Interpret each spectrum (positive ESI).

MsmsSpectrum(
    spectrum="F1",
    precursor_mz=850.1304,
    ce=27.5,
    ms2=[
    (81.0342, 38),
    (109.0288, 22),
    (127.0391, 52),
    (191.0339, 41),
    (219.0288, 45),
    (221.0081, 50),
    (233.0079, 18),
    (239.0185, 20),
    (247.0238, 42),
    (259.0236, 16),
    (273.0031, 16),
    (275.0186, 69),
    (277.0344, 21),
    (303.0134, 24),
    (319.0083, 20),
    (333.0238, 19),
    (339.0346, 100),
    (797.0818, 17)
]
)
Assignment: By mass alone: 127.0391 C6H7O3+, 109.0288 C6H5O2+. No formula scored well. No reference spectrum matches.

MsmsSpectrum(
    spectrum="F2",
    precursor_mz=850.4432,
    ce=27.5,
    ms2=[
    (67.0551, 46, "C5H7+"),
    (79.0550, 53, "C6H7+"),
    (81.0342, 49, "C5H5O+"),
    (81.0706, 44, "C6H9+"),
    (85.0291, 20, "C4H5O2+"),
    (91.0548, 53, "C7H7+"),
    (93.0705, 47, "C7H9+"),
    (95.0497, 29, "C6H7O+"),
    (105.0704, 39, "C8H9+"),
    (119.0859, 26, "C9H11+"),
    (147.1169, 27, "C11H15+"),
    (193.1227, 25, "C12H17O2+"),
    (211.1330, 30, "C12H19O3+"),
    (267.1594, 36, "C15H23O4+"),
    (281.1751, 48, "C16H25O4+"),
    (285.1697, 25, "C15H25O5+"),
    (473.2901, 100, "C28H41O6+"),
    (491.3008, 71, "C28H43O7+")
]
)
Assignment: Likely formula C40H64O18 ([M+NH4]+, ion C40H68NO18+).

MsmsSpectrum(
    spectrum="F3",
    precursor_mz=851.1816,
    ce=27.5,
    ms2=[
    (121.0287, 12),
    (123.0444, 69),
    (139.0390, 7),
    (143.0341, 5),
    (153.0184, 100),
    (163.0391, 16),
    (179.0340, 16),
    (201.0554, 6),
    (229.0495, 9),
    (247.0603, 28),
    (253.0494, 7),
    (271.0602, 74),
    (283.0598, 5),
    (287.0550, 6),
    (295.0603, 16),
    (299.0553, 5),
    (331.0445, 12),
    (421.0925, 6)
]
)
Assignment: By mass alone: 139.0390 C7H7O3+, 123.0444 C7H7O2+. No formula scored well. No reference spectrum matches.

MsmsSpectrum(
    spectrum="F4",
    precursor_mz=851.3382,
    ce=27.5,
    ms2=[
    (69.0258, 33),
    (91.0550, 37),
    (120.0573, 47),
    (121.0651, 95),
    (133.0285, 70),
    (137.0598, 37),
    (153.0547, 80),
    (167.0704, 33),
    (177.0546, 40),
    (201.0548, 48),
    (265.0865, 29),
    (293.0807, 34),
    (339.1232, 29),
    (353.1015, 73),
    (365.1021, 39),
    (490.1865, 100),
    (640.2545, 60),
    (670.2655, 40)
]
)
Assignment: By mass alone: 153.0547 C8H9O3+, 137.0598 C8H9O2+, 121.0651 C8H9O+. No formula scored well. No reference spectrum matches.

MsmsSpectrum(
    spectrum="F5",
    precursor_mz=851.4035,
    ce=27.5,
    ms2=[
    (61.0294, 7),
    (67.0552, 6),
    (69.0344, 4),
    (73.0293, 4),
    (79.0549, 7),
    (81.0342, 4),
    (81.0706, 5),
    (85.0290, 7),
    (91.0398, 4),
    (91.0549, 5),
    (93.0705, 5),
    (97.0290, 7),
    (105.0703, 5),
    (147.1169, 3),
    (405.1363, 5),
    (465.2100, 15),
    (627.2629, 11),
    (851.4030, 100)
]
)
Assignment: By mass alone: 147.1169 C11H15+, 105.0703 C8H9+, 97.0290 C5H5O2+, 85.0290 C4H5O2+. No formula scored well. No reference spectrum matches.

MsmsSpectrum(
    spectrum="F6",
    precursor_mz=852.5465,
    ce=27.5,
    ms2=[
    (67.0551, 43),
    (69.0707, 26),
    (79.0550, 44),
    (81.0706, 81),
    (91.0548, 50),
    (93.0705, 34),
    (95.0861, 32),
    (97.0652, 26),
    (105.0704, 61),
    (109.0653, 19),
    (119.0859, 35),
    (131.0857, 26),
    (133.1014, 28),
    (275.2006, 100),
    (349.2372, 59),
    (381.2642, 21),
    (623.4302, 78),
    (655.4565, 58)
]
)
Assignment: By mass alone: 133.1014 C10H13+, 131.0857 C10H11+, 119.0859 C9H11+, 109.0653 C7H9O+, 105.0704 C8H9+, 97.0652 C6H9O+, 95.0861 C7H11+, 93.0705 C7H9+, 91.0548 C7H7+. Commonly read as 91.0548 (benzyl or tropylium), though other structures fit. No formula scored well. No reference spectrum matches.

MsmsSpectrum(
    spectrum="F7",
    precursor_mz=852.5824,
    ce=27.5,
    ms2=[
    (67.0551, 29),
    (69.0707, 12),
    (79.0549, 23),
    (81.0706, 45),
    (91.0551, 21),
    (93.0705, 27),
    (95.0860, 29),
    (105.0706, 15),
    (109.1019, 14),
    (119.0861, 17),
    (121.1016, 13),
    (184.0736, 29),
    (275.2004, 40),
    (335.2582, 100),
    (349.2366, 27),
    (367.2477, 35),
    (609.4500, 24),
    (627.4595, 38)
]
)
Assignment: By mass alone: 121.1016 C9H13+, 119.0861 C9H11+, 95.0860 C7H11+, 93.0705 C7H9+. No formula scored well. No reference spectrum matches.

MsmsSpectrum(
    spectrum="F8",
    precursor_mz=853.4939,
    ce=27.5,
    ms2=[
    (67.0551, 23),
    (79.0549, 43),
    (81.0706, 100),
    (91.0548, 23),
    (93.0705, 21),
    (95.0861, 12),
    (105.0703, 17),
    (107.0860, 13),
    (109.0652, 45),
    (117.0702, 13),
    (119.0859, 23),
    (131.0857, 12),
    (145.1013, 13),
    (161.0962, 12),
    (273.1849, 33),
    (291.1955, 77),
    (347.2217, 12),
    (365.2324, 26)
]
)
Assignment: By mass alone: 145.1013 C11H13+, 131.0857 C10H11+, 119.0859 C9H11+, 117.0702 C9H9+, 109.0652 C7H9O+, 107.0860 C8H11+, 105.0703 C8H9+, 95.0861 C7H11+, 93.0705 C7H9+, 91.0548 C7H7+. Commonly read as 91.0548 (benzyl or tropylium), though other structures fit. No formula scored well. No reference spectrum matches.

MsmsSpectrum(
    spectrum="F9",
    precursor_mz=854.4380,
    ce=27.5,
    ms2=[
    (67.0551, 27, "C5H7+"),
    (79.0550, 31, "C6H7+"),
    (81.0342, 91, "C5H5O+"),
    (81.0706, 36, "C6H9+"),
    (83.0862, 30, "C6H11+"),
    (85.0291, 41, "C4H5O2+"),
    (91.0548, 43, "C7H7+"),
    (95.0497, 37, "C6H7O+"),
    (105.0704, 31, "C8H9+"),
    (119.0859, 28, "C9H11+"),
    (175.1120, 24, "C12H15O+"),
    (193.1225, 62, "C12H17O2+"),
    (211.1330, 100, "C12H19O3+"),
    (267.1592, 48, "C15H23O4+"),
    (285.1697, 86, "C15H25O5+"),
    (459.2742, 31, "C27H39O6+"),
    (477.2848, 36, "C27H41O7+"),
    (495.2953, 91, "C27H43O8+")
]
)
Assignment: Tentative composition C39H68NO19+.

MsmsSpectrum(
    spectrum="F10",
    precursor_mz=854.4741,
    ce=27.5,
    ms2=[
    (67.0551, 49, "C5H7+"),
    (69.0708, 11, "C5H9+"),
    (71.0499, 12, "C4H7O+"),
    (79.0550, 20, "C6H7+"),
    (81.0706, 69, "C6H9+"),
    (83.0862, 9, "C6H11+"),
    (91.0548, 16, "C7H7+"),
    (93.0705, 32, "C7H9+"),
    (95.0861, 12, "C7H11+"),
    (107.0860, 20, "C8H11+"),
    (121.1015, 11, "C9H13+"),
    (133.1013, 11, "C10H13+"),
    (149.1325, 17, "C11H17+"),
    (159.1171, 9, "C12H15+"),
    (269.1750, 14, "C15H25O4+"),
    (437.2900, 35, "C25H41O6+"),
    (463.3056, 100, "C27H43O6+"),
    (495.3339, 31, "C28H47O7+")
]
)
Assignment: Likely formula C40H68O18 ([M+NH4]+, ion C40H72NO18+).

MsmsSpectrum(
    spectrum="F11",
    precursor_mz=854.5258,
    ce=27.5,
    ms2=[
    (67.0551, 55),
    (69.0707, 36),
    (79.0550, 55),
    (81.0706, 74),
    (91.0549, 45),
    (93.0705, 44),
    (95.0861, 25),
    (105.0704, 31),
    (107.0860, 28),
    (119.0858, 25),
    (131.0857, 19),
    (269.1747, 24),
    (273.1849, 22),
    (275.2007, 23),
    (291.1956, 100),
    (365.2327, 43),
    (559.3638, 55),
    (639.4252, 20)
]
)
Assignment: By mass alone: 131.0857 C10H11+, 119.0858 C9H11+, 107.0860 C8H11+, 105.0704 C8H9+, 95.0861 C7H11+, 93.0705 C7H9+, 91.0549 C7H7+. Commonly read as 91.0549 (benzyl or tropylium), though other structures fit. No formula scored well. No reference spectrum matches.

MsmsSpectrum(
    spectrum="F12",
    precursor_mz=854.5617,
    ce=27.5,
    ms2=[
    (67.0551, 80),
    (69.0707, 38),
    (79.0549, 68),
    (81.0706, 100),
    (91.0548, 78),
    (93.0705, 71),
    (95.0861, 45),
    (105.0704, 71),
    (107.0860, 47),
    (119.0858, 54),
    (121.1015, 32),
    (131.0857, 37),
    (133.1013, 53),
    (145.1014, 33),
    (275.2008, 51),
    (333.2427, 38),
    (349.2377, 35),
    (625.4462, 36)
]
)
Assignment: By mass alone: 145.1014 C11H13+, 133.1013 C10H13+, 131.0857 C10H11+, 121.1015 C9H13+, 119.0858 C9H11+, 107.0860 C8H11+, 105.0704 C8H9+, 95.0861 C7H11+, 93.0705 C7H9+, 91.0548 C7H7+. Commonly read as 91.0548 (benzyl or tropylium), though other structures fit. No formula scored well. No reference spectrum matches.

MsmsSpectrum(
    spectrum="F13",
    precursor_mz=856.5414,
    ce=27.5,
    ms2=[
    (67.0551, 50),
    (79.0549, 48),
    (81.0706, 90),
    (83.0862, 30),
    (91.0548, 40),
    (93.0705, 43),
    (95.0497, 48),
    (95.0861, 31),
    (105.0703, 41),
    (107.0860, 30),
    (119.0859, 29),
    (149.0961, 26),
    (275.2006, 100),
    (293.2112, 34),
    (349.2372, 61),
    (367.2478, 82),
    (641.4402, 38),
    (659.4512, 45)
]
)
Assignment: By mass alone: 149.0961 C10H13O+, 119.0859 C9H11+, 107.0860 C8H11+, 105.0703 C8H9+, 95.0861 C7H11+, 95.0497 C6H7O+, 93.0705 C7H9+, 91.0548 C7H7+. Commonly read as 91.0548 (benzyl or tropylium), though other structures fit. No formula scored well. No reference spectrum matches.

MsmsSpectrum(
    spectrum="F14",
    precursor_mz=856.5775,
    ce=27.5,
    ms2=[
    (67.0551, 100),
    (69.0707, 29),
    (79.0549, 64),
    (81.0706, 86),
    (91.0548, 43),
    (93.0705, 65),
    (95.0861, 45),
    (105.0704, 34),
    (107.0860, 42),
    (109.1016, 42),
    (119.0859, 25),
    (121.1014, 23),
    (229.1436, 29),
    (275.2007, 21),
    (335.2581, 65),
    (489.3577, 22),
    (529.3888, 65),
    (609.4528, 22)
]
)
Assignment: By mass alone: 121.1014 C9H13+, 119.0859 C9H11+, 109.1016 C8H13+, 107.0860 C8H11+, 105.0704 C8H9+, 95.0861 C7H11+, 93.0705 C7H9+, 91.0548 C7H7+. Commonly read as 91.0548 (benzyl or tropylium), though other structures fit. No formula scored well. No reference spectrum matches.

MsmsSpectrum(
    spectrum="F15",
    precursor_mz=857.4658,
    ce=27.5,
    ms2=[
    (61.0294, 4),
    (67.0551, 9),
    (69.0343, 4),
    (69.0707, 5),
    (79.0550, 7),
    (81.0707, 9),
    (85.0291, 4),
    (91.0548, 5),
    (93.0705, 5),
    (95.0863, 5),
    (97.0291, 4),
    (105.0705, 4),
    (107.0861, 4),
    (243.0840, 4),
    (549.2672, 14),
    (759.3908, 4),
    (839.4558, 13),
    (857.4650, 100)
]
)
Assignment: Mass differences fit H2O to 839.4558. By mass alone: 107.0861 C8H11+, 105.0705 C8H9+, 93.0705 C7H9+, 91.0548 C7H7+. Commonly read as 91.0548 (benzyl or tropylium), though other structures fit. No formula scored well. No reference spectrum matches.

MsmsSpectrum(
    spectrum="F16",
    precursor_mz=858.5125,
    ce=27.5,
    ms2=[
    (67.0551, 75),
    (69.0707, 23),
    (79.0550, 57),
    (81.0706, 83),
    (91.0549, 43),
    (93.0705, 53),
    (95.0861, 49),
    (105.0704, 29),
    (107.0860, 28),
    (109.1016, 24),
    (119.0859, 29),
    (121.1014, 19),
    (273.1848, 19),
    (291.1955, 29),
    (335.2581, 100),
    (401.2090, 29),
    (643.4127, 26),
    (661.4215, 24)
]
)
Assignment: By mass alone: 121.1014 C9H13+, 119.0859 C9H11+, 109.1016 C8H13+, 107.0860 C8H11+, 105.0704 C8H9+, 95.0861 C7H11+, 93.0705 C7H9+, 91.0549 C7H7+. Commonly read as 91.0549 (benzyl or tropylium), though other structures fit. No formula scored well. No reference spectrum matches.

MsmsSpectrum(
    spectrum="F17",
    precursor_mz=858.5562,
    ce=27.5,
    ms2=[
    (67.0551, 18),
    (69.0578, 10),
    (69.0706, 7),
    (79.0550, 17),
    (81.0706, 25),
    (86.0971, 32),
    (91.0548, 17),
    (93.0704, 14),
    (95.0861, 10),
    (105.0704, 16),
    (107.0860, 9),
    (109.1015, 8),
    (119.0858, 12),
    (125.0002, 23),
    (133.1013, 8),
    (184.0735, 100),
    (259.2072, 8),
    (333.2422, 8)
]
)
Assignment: By mass alone: 133.1013 C10H13+, 119.0858 C9H11+, 109.1015 C8H13+, 107.0860 C8H11+, 105.0704 C8H9+, 95.0861 C7H11+, 93.0704 C7H9+, 91.0548 C7H7+. Commonly read as 91.0548 (benzyl or tropylium), though other structures fit. No formula scored well. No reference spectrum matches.

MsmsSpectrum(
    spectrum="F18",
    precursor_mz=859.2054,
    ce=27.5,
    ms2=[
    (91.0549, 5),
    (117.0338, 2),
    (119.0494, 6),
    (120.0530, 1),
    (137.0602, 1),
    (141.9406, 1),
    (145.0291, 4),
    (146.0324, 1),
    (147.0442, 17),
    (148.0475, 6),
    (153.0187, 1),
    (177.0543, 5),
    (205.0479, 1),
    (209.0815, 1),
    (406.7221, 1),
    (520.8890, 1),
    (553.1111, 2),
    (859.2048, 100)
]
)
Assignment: By mass alone: 137.0602 C8H9O2+. No formula scored well. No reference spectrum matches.

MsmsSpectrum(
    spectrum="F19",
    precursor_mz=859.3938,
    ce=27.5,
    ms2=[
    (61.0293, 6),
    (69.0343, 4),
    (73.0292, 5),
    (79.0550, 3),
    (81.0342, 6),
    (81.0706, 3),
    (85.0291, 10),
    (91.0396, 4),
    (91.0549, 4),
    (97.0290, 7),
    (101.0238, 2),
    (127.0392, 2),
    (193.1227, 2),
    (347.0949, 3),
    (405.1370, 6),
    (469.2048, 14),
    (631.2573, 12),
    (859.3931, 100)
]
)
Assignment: By mass alone: 127.0392 C6H7O3+, 101.0238 C4H5O3+, 97.0290 C5H5O2+, 91.0549 C7H7+, 91.0396 C3H7O3+. Commonly read as 91.0549 (benzyl or tropylium), though other structures fit. No formula scored well. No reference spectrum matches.

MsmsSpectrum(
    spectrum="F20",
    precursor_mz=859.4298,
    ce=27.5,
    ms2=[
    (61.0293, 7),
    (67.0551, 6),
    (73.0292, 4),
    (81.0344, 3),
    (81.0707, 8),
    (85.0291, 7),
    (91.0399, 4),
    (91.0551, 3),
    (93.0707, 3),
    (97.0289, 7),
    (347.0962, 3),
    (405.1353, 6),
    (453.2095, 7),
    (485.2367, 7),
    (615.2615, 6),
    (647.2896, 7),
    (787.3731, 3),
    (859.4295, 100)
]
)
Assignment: By mass alone: 97.0289 C5H5O2+. No formula scored well. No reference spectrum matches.

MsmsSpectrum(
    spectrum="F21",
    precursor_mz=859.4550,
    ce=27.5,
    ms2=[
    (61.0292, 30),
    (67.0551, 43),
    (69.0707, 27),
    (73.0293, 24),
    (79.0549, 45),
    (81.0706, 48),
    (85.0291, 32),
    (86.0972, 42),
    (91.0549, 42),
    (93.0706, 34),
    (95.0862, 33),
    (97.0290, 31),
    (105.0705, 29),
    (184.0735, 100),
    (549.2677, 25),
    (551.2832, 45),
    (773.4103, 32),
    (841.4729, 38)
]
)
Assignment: By mass alone: 105.0705 C8H9+, 97.0290 C5H5O2+, 95.0862 C7H11+. No formula scored well. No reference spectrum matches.

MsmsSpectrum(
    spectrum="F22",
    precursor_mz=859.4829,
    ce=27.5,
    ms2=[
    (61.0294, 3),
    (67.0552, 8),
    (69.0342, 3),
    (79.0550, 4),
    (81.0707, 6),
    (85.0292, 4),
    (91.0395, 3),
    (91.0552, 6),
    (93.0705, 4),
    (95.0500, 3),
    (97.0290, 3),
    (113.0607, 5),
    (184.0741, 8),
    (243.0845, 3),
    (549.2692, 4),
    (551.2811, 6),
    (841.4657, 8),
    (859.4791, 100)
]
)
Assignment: By mass alone: 97.0290 C5H5O2+, 91.0395 C3H7O3+. No formula scored well. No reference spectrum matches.

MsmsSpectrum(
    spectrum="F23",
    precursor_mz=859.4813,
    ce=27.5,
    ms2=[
    (61.0293, 4, "C2H5O2+"),
    (67.0551, 6, "C5H7+"),
    (69.0343, 4, "C4H5O+"),
    (69.0707, 4, "C5H9+"),
    (73.0292, 4, "C3H5O2+"),
    (79.0550, 6, "C6H7+"),
    (81.0706, 10, "C6H9+"),
    (85.0291, 4, "C4H5O2+"),
    (91.0548, 5, "C7H7+"),
    (93.0705, 6, "C7H9+"),
    (95.0860, 4, "C7H11+"),
    (97.0290, 4, "C5H5O2+"),
    (105.0702, 3, "C8H9+"),
    (107.0860, 3, "C8H11+"),
    (243.0846, 4, "C9H16NaO6+"),
    (549.2683, 6, "C27H42NaO10+"),
    (551.2827, 9, "C27H44NaO10+"),
    (859.4806, 100, "precursor")
]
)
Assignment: Tentative composition C45H72NaO14+.

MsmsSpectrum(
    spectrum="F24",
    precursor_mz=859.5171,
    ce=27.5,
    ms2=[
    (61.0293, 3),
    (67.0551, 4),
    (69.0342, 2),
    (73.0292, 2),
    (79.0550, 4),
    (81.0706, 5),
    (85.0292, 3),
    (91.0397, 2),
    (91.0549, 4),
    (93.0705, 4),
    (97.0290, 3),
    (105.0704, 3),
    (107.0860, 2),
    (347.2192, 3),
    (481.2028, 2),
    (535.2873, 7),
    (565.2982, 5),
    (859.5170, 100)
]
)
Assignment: By mass alone: 107.0860 C8H11+, 105.0704 C8H9+, 97.0290 C5H5O2+, 93.0705 C7H9+, 91.0549 C7H7+. Commonly read as 91.0549 (benzyl or tropylium), though other structures fit. No formula scored well. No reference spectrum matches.

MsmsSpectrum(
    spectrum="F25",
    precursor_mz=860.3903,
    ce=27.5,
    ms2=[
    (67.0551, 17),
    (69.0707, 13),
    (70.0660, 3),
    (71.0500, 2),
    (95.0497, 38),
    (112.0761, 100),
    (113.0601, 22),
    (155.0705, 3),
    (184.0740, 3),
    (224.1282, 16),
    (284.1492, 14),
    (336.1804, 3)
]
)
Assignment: By mass alone: 113.0601 C6H9O2+, 112.0761 C6H10NO+, 95.0497 C6H7O+. No formula scored well. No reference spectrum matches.

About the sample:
Species named by the depositors: Persicaria chinensis
Acquired on: Q Exactive
Dataset: Reference metabolome of Persicaria chinensis, several tissues, redundant spectra removed
